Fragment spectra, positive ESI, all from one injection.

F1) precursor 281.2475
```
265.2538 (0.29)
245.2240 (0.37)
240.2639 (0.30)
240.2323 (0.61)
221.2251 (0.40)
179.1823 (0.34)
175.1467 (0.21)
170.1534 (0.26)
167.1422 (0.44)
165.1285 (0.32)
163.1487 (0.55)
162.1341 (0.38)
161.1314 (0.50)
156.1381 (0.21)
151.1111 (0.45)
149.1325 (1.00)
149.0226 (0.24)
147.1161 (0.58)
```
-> C18H33O2+; most likely C18H32O2 as [M+H]+. No structure assigned. RT = 4.3 min

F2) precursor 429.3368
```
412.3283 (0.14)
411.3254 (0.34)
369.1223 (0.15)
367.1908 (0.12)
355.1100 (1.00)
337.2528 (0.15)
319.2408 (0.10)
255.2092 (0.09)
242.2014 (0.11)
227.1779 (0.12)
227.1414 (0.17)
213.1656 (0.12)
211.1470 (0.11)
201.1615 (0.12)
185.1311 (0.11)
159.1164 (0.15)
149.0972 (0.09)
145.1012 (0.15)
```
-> Ion formula C28H45O3+; adduct and structure open. Much of the strong signal is not assigned to this ion. RT = 3.0 min

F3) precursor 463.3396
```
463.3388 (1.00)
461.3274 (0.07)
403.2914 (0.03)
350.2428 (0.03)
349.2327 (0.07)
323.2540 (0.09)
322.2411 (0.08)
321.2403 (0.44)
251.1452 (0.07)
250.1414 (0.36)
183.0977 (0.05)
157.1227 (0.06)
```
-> Tentative composition C26H48NaO5+. RT = 4.5 min

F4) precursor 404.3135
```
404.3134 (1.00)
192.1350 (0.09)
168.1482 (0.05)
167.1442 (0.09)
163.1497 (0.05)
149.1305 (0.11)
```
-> Ion formula C23H43NNaO3+; adduct and structure open. Another ion of the same compound would help confirm this. RT = 4.6 min

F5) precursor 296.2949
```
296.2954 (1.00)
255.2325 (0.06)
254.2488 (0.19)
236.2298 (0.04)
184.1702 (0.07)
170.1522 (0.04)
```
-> Ion formula C19H38NO+; adduct and structure open. A better scan would help confirm this. RT = 4.5 min

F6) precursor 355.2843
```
321.2250 (0.13)
298.3443 (0.31)
213.1639 (0.14)
196.1778 (0.17)
195.1749 (0.79) = C13H23O+ loss of C8H16O3
177.1627 (1.00) = C13H21+ loss of C8H18O4
177.1327 (0.13)
161.1334 (0.16)
157.0997 (0.13)
149.1281 (0.15)
```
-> Tentatively 3-[(Z)-dodec-5-enoyl]oxynonanoic acid, CCCCCCC=CCCCC(=O)OC(CCCCCC)CC(=O)O or a related isomer (C21H38O4, [M+H]+). A better scan would help confirm this. Confidence 0.66. RT = 4.5 min.
Ranked candidates for C21H38O4 [M+H]+: 0.66 3-[(Z)-dodec-5-enoyl]oxynonanoic acid, CCCCCCC=CCCCC(=O)OC(CCCCCC)CC(=O)O | 0.34 other

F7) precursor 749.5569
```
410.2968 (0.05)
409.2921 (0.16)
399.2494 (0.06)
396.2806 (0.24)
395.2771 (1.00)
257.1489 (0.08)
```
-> Candidate ion formulas, none certain: C41H79N2NaO6P+ (score 0.13, explains 97%). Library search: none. RT = 4.5 min

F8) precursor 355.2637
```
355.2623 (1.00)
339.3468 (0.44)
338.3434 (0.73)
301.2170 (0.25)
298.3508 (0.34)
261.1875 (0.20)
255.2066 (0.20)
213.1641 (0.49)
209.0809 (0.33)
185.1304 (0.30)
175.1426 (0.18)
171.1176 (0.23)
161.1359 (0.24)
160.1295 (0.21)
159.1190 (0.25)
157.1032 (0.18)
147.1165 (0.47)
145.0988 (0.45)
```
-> Tentative composition C24H35O2+. RT = 4.1 min

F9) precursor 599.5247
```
283.2637 (0.77)
281.2459 (0.28) = C18H33O2+
265.2531 (0.66)
264.2401 (0.20)
263.2372 (1.00) = C18H31O+
247.2406 (0.38) = C18H31+
245.2261 (0.77) = C18H29+
181.1585 (0.25) = C12H21O+
179.1431 (0.24) = C12H19O+
175.1476 (0.16) = C13H19+
167.1415 (0.22)
165.1285 (0.20)
163.1473 (0.23) = C12H19+
161.1311 (0.34) = C12H17+
153.1275 (0.19) = C10H17O+
151.1111 (0.26) = C10H15O+
149.1326 (0.23) = C11H17+
147.1170 (0.22) = C11H15+
```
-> Tentative composition C36H71O6+. Confidence 0.59. RT = 2.7 min.
Ranked candidates for C36H70O6 [M+H]+: 0.04 12-hydroxy-2-(12-hydroxyoctadecanoyloxy)octadecanoic acid, CCCCCCC(O)CCCCCCCCCCC(=O)OC(CCCCCCCCCC(O)CCCCCC)C(=O)O | 0.03 CCCCCCC(O)CCCCCCCCCCC(=O)OC(CCCCCC)CCC(O)CCCCCCCC(=O)O (in silico) | 0.03 CCCCCCC(CCCCCCCCCCC(=O)O)OC(=O)CCCCCCCCCCC(O)CCCCCCO (in silico) | 0.90 other

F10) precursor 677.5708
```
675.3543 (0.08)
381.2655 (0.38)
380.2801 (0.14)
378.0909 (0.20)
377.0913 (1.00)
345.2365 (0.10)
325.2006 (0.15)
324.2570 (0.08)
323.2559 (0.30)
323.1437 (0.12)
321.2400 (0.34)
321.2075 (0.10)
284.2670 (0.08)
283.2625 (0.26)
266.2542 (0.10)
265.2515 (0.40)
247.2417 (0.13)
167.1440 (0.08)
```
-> Ion formula C42H77O6+; adduct and structure open. A better scan would help confirm this. RT = 3.1 min

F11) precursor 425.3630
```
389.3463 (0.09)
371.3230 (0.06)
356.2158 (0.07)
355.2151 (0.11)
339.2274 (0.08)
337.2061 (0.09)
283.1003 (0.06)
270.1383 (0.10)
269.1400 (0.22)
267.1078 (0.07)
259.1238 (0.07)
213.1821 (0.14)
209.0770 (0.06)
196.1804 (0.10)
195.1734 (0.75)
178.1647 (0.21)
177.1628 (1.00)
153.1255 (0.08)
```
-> Candidate ion formulas, none certain: C26H49O4+ (score 0.13, explains 25%). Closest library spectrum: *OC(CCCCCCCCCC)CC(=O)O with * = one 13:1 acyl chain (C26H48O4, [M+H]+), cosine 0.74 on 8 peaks; too weak to name it. RT = 2.4 min

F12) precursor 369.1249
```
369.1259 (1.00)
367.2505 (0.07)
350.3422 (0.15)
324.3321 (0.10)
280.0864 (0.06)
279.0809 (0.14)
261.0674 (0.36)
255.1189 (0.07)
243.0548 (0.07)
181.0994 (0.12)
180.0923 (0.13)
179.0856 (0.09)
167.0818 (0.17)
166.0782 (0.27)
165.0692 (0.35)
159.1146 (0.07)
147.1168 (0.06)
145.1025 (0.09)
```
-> Tentatively (3-methylphenyl) bis(4-methylphenyl) phosphate, Cc1ccc(OP(=O)(Oc2ccc(C)cc2)Oc2cccc(C)c2)cc1 or a related isomer (C21H21O4P, [M+H]+). RT = 3.5 min

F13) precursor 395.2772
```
395.2781 (1.00) = precursor
393.3056 (0.09)
265.2513 (0.07) = C18H33O+ loss of C3H7NaO4
247.2386 (0.10)
225.1414 (0.06)
193.0835 (0.05) = C9H14NaO3+
```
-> C21H40NaO5+; most likely C21H40O5 as [M+Na]+. No structure assigned. Confidence 0.70. RT = 4.0 min

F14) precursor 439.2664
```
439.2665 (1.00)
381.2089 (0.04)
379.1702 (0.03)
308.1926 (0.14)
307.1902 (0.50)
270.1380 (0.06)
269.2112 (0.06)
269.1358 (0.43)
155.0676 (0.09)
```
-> Formula: undetermined. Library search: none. RT = 3.5 min

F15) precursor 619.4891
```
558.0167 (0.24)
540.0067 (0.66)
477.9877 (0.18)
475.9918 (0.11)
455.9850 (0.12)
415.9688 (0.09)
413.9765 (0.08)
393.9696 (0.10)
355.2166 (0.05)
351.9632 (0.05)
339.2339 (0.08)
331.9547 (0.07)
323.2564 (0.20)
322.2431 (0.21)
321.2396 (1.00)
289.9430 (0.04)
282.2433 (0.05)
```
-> Ion formula C36H68NaO6+; adduct and structure open. Much of the strong signal is not assigned to this ion. RT = 2.9 min

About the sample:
MS platform: maXis
Material: synthetic acyl ester mixture with fatty acid C13:1
Run type: standard
Method: LC-MS/MS, maXis Q-ToF, positive mode
Title: Synthetic mixtures of acyl esters
Accession: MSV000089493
